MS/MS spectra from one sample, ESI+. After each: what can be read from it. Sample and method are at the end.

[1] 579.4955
135.1194 3
265.2103 2
279.2286 4
300.2156 2
321.2748 3
401.3382 3
413.2592 3
419.3762 6
467.1409 3
523.2075 3
543.4818 15
561.4875 60 C36H65O4+
562.4857 5
579.4954 100 precursor
Annotation?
Tentative composition C36H67O5+. This scan alone may not settle the call. Confidence 0.90. RT 3.8 min.
Candidates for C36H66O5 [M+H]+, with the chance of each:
  CCCCCCC(O)CC=CCCCCCCCC(=O)OC(=O)CCCCCCCC=CCC(O)CCCCCC, p=0.08
  none of these, p=0.92

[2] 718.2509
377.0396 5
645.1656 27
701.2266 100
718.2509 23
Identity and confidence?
Precursor loses NH3 to 701.2266. Formula candidates: C38H41ClN3O9+ (score 0.15, explains 79%); C39H41N3NaO7S+ (score 0.13, explains 88%). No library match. RT 3.8 min.

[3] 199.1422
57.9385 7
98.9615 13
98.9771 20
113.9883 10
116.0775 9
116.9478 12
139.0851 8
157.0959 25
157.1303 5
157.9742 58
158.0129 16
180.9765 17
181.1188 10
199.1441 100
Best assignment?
Precursor loses C3H6 to 157.0959. Formula: undetermined. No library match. RT 3.7 min.

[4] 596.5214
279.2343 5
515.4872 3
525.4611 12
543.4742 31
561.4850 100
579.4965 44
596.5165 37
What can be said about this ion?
Precursor loses NH3 to 579.4965, H2O + NH3 to 561.4850. Formula: undetermined. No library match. RT 3.6 min.

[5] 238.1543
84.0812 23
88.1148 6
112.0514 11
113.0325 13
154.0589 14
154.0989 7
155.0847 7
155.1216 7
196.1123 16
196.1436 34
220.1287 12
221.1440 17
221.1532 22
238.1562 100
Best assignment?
Tentative composition C12H20N3O2+. RT 3.5 min.

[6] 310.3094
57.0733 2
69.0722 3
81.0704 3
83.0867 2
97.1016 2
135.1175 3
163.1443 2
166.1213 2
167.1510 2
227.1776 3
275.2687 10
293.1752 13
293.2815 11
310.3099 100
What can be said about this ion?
Tentative composition C20H40NO+. RT 3.6 min.

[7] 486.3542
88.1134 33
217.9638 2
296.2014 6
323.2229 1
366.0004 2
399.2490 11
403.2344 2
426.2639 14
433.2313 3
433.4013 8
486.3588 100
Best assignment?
Tentative composition C28H49NNaO4+. Another ion of the same compound would help confirm this. RT 3.7 min.

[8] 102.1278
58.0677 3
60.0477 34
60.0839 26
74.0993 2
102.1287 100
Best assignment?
Tentative composition C6H16N+. RT 3.7 min.

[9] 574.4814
277.2162 20 C18H29O2+
279.2294 18
373.3133 5
424.3153 5
437.3370 3
455.3497 7
460.3379 4
473.3535 6
487.3751 4
521.4374 6 C36H57O2+
539.4470 14 C36H59O3+
556.4541 4
557.4556 100 C36H61O4+
557.4996 3
Which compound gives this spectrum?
Composition C36H64NO4+; not identified further. This scan alone may not settle the call. Confidence 0.97. RT 3.5 min.
Candidates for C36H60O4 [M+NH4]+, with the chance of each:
  CCC=CCC=CCC=CCCCCCCCC(=O)OOC(=O)CCCCCCCC=CCC=CCCCCC, p=0.06
  CCC=CCC=CCC=CCCCCCCCC(=O)OC(CCCCCCC=CCC=CCCCCC)C(=O)O, p=0.04
  C=CCCCCC1C=CC(CCCCCCCC(=O)O)C(C=CCCCCCCCC(=O)O)C1CCCCC=C, p=0.03
  none of these, p=0.87

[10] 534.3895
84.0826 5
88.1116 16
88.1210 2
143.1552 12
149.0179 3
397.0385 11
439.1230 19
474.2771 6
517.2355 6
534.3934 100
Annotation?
Fragments with one fitting formula: 143.1552 C8H19N2+, 88.1116 C5H14N+. Formula: undetermined. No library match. RT 3.7 min.

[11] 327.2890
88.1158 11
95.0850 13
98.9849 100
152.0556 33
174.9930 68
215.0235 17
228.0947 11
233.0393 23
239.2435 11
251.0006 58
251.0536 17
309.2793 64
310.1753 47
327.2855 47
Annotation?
Precursor loses H2O to 309.2793. Fragments with one fitting formula: 95.0850 C7H11+. Formula: undetermined. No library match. RT 3.7 min.

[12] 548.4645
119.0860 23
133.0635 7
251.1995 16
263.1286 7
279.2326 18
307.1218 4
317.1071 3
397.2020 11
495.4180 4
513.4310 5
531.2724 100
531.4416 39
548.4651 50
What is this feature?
Precursor loses NH3 to 531.4416. Fragments with one fitting formula: 119.0860 C9H11+. Formula: undetermined. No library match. RT 3.6 min.

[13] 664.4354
88.1154 5
161.1326 30 C12H17+
201.1216 7
273.1618 7
274.1728 7
329.1389 5 C19H21O5+
347.1464 19
365.1632 10
405.2615 5 C24H37O5+
423.2788 7
601.4062 11
604.4248 11 C35H58NO7+
611.3864 6
629.4042 100 C37H57O8+
Best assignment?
Tentative composition C37H62NO9+. Confidence 0.64. RT 3.7 min.

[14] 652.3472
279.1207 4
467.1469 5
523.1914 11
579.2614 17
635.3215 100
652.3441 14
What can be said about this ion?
Tentative composition C34H56NO7P2+. RT 3.7 min.

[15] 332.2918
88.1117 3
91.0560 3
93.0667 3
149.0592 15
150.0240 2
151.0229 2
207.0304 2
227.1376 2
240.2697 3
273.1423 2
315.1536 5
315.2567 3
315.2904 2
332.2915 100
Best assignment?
Tentative composition C20H39NNaO+. Another ion of the same compound would help confirm this. RT 3.5 min.

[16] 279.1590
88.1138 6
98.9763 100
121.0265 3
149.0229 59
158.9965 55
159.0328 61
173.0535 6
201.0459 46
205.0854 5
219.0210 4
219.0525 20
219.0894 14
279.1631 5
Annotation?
Reads as calcium adduct ion (CaC10H27N2O4+). Confidence 0.73. RT 3.6 min.

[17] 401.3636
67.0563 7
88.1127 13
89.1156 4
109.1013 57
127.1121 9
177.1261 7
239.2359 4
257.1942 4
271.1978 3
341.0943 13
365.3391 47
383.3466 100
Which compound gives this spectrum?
Fragments with one fitting formula: 127.1121 C8H15O+, 109.1013 C8H13+, 88.1127 C5H14N+. Formula: undetermined. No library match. RT 3.6 min.

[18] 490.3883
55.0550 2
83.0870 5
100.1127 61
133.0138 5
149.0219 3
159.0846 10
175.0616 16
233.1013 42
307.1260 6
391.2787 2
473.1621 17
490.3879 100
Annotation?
Tentative composition C30H52NO4+. RT 3.5 min.

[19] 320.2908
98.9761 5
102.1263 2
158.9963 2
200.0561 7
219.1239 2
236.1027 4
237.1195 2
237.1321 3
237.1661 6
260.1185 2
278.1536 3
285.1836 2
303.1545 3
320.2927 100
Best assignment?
Formula: undetermined. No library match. RT 3.6 min.

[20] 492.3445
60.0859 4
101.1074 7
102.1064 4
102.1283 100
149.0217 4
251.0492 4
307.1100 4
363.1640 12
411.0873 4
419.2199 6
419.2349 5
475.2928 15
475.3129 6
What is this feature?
Fragments with one fitting formula: 102.1283 C6H16N+, 101.1074 C5H13N2+. Formula: undetermined. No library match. RT 3.7 min.

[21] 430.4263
88.1134 10
102.1275 6
135.1181 8
227.2005 9 C14H27O2+
241.2150 5
269.2514 6
279.2635 8
311.3036 9
359.3659 14 C26H47+
377.3809 31
395.3386 6
395.3886 100 C26H51O2+
413.3597 19
430.4254 19 precursor
What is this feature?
Likely formula C26H52O3 ([M+NH4]+, ion C26H56NO3+). Likely class: Fatty Acyls. This scan alone may not settle the call. Confidence 0.86. RT 3.7 min.
Candidates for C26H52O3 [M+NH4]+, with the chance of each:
  18-hydroxyhexacosanoic acid, CCCCCCCCC(O)CCCCCCCCCCCCCCCCC(=O)O, p=0.05
  17-hydroxyhexacosanoic acid, CCCCCCCCCC(O)CCCCCCCCCCCCCCCC(=O)O, p=0.04
  16-hydroxyhexacosanoic acid, CCCCCCCCCCC(O)CCCCCCCCCCCCCCC(=O)O, p=0.04
  20-hydroxyhexacosanoic acid, CCCCCCC(O)CCCCCCCCCCCCCCCCCCC(=O)O, p=0.04
  9-hydroxyhexacosanoic acid, CCCCCCCCCCCCCCCCCC(O)CCCCCCCC(=O)O, p=0.04
  none of these, p=0.79

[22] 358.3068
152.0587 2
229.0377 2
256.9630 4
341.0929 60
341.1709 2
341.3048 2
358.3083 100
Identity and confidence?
Tentative composition C22H41NNaO+. Another ion of the same compound would help confirm this. RT 3.8 min.

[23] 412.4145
88.1127 7
100.1128 4
109.1010 4
151.1462 6
325.2838 7
377.3395 4
395.3875 100 C26H51O2+
412.4151 20 precursor
Which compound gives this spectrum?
Tentative composition C26H54NO2+. Another ion of the same compound would help confirm this. Confidence 0.90. RT 3.7 min.

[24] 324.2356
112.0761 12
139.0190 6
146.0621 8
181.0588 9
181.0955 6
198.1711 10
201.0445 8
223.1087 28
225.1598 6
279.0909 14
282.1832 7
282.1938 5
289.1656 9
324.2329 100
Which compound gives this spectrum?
Fragments with one fitting formula: 112.0761 C6H10NO+. Formula: undetermined. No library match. RT 3.4 min.

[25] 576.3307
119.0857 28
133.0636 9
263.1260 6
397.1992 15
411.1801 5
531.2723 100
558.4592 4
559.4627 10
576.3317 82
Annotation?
Precursor loses C2H7N to 531.2723. Fragments with one fitting formula: 119.0857 C9H11+. Formula: undetermined. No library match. RT 3.5 min.

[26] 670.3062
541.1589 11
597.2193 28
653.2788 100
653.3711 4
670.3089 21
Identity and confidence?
Precursor loses NH3 to 653.2788. Formula candidates: C32H48NO14+ (score 0.78, explains 91%). Top candidate: [M+NH4]+ of C32H44O14. Under C32H48NO14+: main product ions: 653.2788 C32H45O14+, 597.2193 C28H37O14+, 541.1589 C24H29O14+. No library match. RT 3.7 min.

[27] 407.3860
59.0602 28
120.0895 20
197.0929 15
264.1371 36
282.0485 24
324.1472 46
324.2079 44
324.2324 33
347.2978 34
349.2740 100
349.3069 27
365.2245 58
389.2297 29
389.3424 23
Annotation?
Fragments with one fitting formula: 59.0602 C2H7N2+. Formula: undetermined. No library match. RT 3.7 min.

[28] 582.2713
223.0517 8 C11H12O3P+
279.1133 8
453.1208 13 C21H27O7P2+
509.1854 34 C25H35O7P2+
565.2479 100 C29H43O7P2+
582.2729 22 precursor
Best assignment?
Tentative composition C29H46NO7P2+. Confidence 0.59. RT 3.5 min.

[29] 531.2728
119.0858 44 C9H11+
133.0648 10 C9H9O+
135.0788 2
235.1476 4 C18H19+
243.1038 3
261.1049 2
263.1260 4
307.1168 6 C16H19O6+
397.2019 11 C24H29O5+
411.1784 9 C24H27O6+
531.2729 100 precursor
Best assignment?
Tentative composition C33H39O6+. Another ion of the same compound would help confirm this. Confidence 0.80. RT 3.5 min.

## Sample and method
Organism or sample type: Homo sapiens
Treatment: peak exercise
Method: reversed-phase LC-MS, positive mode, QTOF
Clinical group: healthy control
Material: plasma
Dataset: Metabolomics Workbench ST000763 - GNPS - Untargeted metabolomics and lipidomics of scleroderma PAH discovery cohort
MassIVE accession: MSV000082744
